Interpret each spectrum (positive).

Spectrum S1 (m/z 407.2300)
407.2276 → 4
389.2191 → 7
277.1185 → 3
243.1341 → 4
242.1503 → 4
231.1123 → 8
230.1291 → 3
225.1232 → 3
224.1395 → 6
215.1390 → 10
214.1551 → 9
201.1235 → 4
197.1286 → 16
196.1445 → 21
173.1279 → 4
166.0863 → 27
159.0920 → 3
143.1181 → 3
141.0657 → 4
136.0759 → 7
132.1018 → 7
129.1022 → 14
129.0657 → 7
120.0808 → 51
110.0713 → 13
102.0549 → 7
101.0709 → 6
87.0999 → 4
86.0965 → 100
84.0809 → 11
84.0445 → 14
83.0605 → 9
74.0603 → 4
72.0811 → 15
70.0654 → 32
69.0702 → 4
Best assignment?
Fragments: 120.0808 C8H10N+, 86.0965 C5H12N+, 70.0654 C4H8N+. [M+H]+ of C20H30N4O5; a weak lead is Gln-Ile-Phe, CCC(C)C(NC(=O)C(N)CCC(N)=O)C(=O)NC(Cc1ccccc1)C(=O)O or something close to it. Class: Polypeptides. Eluted at 171 s.
Structure candidates for C20H30N4O5 [M+H]+, most likely first: 26% Gln-Ile-Phe, CCC(C)C(NC(=O)C(N)CCC(N)=O)C(=O)NC(Cc1ccccc1)C(=O)O; 8% Gln-Leu-Phe, CC(C)CC(NC(=O)C(N)CCC(N)=O)C(=O)NC(Cc1ccccc1)C(=O)O; 66% other

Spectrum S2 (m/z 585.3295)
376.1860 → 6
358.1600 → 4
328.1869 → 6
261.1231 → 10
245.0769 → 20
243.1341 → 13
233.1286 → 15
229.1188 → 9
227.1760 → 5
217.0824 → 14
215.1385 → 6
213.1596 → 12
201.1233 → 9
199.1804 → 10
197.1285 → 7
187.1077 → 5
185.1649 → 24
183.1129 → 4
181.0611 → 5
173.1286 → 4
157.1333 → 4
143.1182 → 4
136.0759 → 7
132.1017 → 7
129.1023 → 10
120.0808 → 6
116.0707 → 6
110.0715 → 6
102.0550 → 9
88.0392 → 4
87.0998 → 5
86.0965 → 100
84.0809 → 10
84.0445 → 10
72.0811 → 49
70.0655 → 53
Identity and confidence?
Formula candidates: C29H50N2O8P+ (score 0.11, explains 100%). Small ions: 136.0759 C8H10NO+, 132.1017 C6H14NO2+, 102.0550 C4H8NO2+, 86.0965 C5H12N+, 84.0809 C5H10N+, 84.0445 C4H6NO+, 72.0811 C4H10N+, 70.0655 C4H8N+. Eluted at 172 s.

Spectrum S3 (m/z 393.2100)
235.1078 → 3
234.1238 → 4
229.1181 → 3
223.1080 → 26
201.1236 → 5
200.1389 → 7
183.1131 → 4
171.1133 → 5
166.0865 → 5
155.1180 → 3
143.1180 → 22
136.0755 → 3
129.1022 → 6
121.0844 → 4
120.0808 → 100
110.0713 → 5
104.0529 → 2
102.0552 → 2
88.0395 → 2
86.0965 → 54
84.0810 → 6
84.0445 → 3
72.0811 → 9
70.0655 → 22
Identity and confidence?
Formula candidates: C14H29N6O7+ (score 0.09, explains 100%). Small ions: 143.1180 C7H15N2O+, 120.0808 C8H10N+, 110.0713 C5H8N3+, 86.0965 C5H12N+, 84.0810 C5H10N+, 72.0811 C4H10N+, 70.0655 C4H8N+. Eluted at 172 s.

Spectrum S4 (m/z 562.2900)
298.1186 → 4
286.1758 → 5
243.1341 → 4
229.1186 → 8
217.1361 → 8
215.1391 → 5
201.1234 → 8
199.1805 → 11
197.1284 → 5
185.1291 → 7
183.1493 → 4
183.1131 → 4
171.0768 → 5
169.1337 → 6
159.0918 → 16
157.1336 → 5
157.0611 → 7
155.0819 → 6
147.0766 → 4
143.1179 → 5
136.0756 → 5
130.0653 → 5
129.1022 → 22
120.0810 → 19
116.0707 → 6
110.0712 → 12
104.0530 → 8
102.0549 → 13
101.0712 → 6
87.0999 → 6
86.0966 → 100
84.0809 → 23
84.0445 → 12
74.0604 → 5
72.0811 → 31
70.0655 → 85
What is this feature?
Small ions: 159.0918 C10H11N2+, 120.0810 C8H10N+, 110.0712 C5H8N3+, 102.0549 C4H8NO2+, 86.0966 C5H12N+, 84.0809 C5H10N+, 72.0811 C4H10N+, 70.0655 C4H8N+. Eluted at 172 s.

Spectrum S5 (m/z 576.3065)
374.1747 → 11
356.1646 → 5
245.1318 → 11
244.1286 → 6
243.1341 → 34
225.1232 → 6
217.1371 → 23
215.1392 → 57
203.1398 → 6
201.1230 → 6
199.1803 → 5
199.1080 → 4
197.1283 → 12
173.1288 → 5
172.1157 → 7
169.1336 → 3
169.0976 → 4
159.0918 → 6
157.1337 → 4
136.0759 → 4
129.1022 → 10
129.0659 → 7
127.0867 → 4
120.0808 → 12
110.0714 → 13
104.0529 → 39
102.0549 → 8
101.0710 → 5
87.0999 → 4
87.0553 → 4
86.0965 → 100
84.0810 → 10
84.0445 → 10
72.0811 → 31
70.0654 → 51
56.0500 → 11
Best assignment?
Main product ions: 215.1392 C10H19N2O3+, 86.0965 C5H12N+, 70.0654 C4H8N+. Best ion formula, uncertain: C25H46N5O8S+. Eluted at 172 s.

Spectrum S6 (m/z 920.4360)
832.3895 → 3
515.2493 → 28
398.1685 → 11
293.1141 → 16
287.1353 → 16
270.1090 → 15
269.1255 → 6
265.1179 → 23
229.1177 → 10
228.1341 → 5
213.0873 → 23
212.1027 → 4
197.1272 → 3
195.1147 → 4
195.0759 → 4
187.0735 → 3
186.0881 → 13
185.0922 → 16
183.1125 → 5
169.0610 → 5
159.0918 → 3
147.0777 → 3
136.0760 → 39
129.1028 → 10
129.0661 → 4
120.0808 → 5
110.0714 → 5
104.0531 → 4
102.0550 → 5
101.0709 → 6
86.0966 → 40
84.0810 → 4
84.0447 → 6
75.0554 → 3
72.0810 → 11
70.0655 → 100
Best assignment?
Ion C41H62N9O15+, likely [M+H]+ of C41H61N9O15; structure open. Eluted at 172 s.

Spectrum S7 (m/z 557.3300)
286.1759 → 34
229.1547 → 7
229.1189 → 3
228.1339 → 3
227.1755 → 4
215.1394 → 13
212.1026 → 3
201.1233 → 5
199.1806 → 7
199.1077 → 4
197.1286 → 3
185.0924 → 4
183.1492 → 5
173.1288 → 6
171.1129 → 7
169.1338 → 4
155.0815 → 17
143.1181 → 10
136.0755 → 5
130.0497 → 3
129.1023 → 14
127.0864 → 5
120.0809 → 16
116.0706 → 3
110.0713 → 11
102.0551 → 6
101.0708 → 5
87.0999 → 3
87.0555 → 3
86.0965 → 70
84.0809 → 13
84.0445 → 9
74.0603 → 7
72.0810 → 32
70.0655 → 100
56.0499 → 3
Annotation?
Best ion formula, uncertain: C25H45N6O8+. This scan alone may not settle the call. Eluted at 173 s.

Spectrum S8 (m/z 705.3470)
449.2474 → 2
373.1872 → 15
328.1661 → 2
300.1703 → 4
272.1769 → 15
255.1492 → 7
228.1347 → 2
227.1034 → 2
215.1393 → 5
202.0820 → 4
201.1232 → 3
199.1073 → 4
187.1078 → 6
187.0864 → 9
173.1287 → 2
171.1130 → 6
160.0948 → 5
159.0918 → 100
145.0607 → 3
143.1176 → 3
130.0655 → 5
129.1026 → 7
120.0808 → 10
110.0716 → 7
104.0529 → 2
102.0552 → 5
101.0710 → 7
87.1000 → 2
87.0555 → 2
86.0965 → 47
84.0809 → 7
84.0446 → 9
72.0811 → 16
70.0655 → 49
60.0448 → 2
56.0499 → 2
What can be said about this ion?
Small ions: 159.0918 C10H11N2+, 120.0808 C8H10N+, 110.0716 C5H8N3+, 86.0965 C5H12N+, 84.0809 C5H10N+, 84.0446 C4H6NO+, 72.0811 C4H10N+, 70.0655 C4H8N+. Eluted at 173 s.

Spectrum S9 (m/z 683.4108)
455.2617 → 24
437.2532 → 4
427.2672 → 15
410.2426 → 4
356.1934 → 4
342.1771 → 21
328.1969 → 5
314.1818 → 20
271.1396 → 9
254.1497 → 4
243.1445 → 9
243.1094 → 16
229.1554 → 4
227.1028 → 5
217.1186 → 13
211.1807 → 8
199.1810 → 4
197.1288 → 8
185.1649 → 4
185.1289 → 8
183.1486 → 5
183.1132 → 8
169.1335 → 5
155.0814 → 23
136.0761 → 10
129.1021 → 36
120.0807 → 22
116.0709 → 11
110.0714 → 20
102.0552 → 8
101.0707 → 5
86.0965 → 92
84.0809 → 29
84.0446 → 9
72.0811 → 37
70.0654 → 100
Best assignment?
Small ions: 155.0814 C7H11N2O2+, 120.0807 C8H10N+, 116.0709 C5H10NO2+, 110.0714 C5H8N3+, 86.0965 C5H12N+, 84.0809 C5H10N+, 72.0811 C4H10N+, 70.0654 C4H8N+. Eluted at 173 s.

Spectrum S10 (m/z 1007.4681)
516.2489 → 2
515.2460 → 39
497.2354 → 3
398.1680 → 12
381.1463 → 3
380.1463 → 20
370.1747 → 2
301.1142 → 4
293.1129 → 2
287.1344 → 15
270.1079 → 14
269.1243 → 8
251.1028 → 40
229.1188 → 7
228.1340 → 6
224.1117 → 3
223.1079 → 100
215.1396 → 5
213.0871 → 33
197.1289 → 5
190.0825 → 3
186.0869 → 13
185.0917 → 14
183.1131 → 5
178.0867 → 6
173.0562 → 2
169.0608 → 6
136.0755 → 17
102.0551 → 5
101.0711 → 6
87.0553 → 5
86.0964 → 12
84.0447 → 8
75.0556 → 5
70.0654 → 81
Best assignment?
Best ion formula, uncertain: C44H67N10O17+. Eluted at 173 s.

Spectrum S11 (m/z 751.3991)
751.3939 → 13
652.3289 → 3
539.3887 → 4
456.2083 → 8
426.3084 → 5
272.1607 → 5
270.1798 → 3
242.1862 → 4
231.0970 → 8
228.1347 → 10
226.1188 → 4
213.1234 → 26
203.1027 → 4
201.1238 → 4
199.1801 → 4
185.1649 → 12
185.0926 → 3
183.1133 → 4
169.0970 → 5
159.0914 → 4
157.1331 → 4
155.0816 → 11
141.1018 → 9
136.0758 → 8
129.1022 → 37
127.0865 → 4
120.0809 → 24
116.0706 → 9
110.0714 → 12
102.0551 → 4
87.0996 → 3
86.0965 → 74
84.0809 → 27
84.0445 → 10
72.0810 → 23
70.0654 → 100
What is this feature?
Small ions: 155.0816 C7H11N2O2+, 120.0809 C8H10N+, 110.0714 C5H8N3+, 86.0965 C5H12N+, 84.0809 C5H10N+, 84.0445 C4H6NO+, 72.0810 C4H10N+, 70.0654 C4H8N+. Eluted at 173 s.

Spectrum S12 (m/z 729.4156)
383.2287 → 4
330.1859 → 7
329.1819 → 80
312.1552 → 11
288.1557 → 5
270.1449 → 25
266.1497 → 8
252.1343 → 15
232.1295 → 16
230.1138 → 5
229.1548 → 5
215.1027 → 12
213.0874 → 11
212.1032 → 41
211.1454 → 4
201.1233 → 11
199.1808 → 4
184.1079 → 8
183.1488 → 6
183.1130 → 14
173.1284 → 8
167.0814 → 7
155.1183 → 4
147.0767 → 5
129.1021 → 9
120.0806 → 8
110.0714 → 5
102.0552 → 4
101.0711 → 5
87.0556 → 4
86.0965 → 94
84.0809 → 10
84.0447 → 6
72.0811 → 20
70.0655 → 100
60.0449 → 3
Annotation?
Main product ions: 212.1032 C9H14N3O3+, 86.0965 C5H12N+, 70.0655 C4H8N+. Best ion formula, uncertain: C32H57N8O11+. Eluted at 174 s.

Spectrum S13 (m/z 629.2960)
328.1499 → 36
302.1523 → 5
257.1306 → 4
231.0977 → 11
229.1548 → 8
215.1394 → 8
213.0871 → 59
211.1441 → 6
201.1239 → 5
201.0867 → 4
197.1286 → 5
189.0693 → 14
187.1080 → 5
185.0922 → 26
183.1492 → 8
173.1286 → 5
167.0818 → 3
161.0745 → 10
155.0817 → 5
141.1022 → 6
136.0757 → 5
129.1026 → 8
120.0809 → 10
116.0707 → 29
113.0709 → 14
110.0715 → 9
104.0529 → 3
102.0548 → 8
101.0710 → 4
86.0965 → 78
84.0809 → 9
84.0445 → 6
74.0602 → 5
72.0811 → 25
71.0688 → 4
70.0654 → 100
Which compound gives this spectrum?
Peaks explained: 328.1499 C14H22N3O6+, 213.0871 C9H13N2O4+, 86.0965 C5H12N+, 70.0654 C4H8N+. Best ion formula, uncertain: C27H45N6O9S+. Eluted at 175 s.

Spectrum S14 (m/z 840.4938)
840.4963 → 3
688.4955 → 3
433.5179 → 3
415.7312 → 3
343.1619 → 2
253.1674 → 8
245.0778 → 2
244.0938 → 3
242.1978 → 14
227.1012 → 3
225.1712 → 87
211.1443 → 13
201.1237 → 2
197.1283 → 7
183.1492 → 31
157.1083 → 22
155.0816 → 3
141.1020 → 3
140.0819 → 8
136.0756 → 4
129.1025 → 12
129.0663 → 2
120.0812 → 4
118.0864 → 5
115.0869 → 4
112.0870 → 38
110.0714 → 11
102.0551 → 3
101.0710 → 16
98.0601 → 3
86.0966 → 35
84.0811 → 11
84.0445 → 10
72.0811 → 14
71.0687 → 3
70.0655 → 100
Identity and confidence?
Small ions: 157.1083 C6H13N4O+, 112.0870 C5H10N3+, 110.0714 C5H8N3+, 101.0710 C4H9N2O+, 86.0966 C5H12N+, 84.0811 C5H10N+, 72.0811 C4H10N+, 70.0655 C4H8N+. Eluted at 175 s.

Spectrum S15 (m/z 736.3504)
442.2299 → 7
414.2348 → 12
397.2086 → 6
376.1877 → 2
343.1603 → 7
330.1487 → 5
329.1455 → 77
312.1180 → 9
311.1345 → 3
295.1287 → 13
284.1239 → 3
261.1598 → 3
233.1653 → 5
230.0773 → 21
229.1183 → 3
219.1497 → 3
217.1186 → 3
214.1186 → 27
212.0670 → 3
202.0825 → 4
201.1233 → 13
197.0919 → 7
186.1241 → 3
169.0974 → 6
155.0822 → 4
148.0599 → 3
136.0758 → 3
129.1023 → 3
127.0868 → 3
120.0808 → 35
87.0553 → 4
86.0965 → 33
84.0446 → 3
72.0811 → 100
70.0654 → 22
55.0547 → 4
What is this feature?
Fragments: 230.0773 C8H12N3O5+, 214.1186 C9H16N3O3+, 120.0808 C8H10N+, 86.0965 C5H12N+, 72.0811 C4H10N+, 70.0654 C4H8N+. Ion C33H50N7O12+, likely [M+H]+ of C33H49N7O12; structure open. Eluted at 175 s.
Structure candidates for C33H49N7O12 [M+H]+, most likely first: 10% CCC(C)C(NC(=O)C(CC(=O)O)NC(=O)C(CC(N)=O)NC(=O)C(N)C(C)C)C(=O)NC(Cc1ccccc1)C(=O)NC(CCC(=O)O)C(=O)O (in silico); 90% other

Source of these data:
Source: Mus musculus
Acquired on: Q Exactive
Extract: methanol-water (1:1)
Material: duodenum
Method: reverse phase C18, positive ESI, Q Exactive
Project: ABX 3D Mouse Plates 1-16
MassIVE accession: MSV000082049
